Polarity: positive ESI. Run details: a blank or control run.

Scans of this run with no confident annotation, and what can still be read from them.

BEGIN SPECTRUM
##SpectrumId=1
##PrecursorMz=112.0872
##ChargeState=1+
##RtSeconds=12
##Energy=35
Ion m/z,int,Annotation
95.061,100,C5H7N2+ (NH3 lost)
112.087,4,precursor
END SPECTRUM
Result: Ion formula probably C5H10N3+. Another ion of the same compound would help confirm this. Estimated probability 0.73.

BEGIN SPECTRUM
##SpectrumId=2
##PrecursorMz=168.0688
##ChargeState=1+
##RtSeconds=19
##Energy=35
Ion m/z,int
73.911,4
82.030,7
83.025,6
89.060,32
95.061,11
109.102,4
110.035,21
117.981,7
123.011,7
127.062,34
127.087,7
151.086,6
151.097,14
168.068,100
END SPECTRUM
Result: The ion is C5H14NO3S+. Possibly formed in the source. The spectrum may be mixed.

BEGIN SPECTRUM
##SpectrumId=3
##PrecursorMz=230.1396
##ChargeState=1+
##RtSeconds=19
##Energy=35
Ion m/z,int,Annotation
98.990,4,
104.855,3,
124.087,7,C6H10N3+ (C6H6N2 lost)
132.981,4,
143.862,4,
148.087,10,C8H10N3+ (C4H6N2 lost)
148.119,3,
172.074,4,
230.140,100,precursor
END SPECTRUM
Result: Ion formula probably C12H16N5+. Another ion of the same compound would help confirm this. Estimated probability 0.66.
